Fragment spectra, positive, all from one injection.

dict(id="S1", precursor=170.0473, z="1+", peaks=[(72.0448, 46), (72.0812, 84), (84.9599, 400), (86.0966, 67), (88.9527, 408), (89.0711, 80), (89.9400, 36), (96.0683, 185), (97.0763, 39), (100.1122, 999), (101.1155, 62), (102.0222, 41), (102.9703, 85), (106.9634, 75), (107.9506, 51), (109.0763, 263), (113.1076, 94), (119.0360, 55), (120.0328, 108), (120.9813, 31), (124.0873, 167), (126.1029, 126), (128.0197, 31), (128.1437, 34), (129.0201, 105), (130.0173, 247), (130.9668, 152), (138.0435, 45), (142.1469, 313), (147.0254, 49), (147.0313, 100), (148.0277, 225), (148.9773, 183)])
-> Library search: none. No formula scored well. By mass alone: 109.0763 C6H9N2+, 72.0812 C4H10N+. Observed at 0.2 min.

dict(id="S2", precursor=508.1991, z="1+", peaks=[(70.0655, 131, "C4H8N+"), (73.9857, 53), (100.9608, 55), (112.9606, 58), (153.0548, 78, "C8H9O3+"), (192.1188, 190, "C12H15FN+"), (218.1616, 58), (332.1661, 999, "C19H23FNO3+ (loss of C6H8O6)"), (333.1693, 211), (394.2437, 64), (453.2800, 64)])
-> Likely formula C25H30FNO9 ([M+H]+, ion C25H31FNO9+). Class: Organooxygen compounds. Confidence 0.87. Observed at 2.7 min.
Chance of each structure for C25H30FNO9 [M+H]+: 0.15 COc1cc(OCC2CNCCC2c2ccc(F)cc2)ccc1OC1OC(C(=O)O)C(O)C(O)C1O; 0.05 COc1cc(OC2OC(C(=O)O)C(O)C(O)C2O)ccc1OCC1CNCCC1c1ccc(F)cc1 (in silico); 0.03 COc1ccc(OCC2CNCCC2c2ccc(F)cc2)cc1OC1OC(C(=O)O)C(O)C(O)C1O (in silico); 0.77 something else

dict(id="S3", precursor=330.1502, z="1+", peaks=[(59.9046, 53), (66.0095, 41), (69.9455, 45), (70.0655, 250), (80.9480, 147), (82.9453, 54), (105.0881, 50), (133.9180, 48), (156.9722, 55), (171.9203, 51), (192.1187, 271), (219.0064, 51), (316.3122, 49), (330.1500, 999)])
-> [M+H]+ of C19H20FNO3; best candidate, uncertain: Paroxetine, Fc1ccc(C2CCNCC2COc2ccc3c(c2)OCO3)cc1. Observed at 3.6 min.

dict(id="S4", precursor=518.3233, z="1+", peaks=[(71.0682, 69), (86.0966, 115, "C5H12N+"), (90.9767, 92), (104.1071, 999, "C5H14NO+"), (146.9821, 103, "C2H5NaO4P+"), (197.2268, 75, "C14H29+"), (243.1243, 86), (249.1903, 84), (312.3201, 90), (459.2487, 195, "C21H41NaO7P+ (loss of C3H9N)"), (460.2517, 105), (509.3173, 100)])
-> Probably LPC 16:0, C24H50NO7P, as [M+Na]+. Confidence 0.70. Observed at 5.3 min.
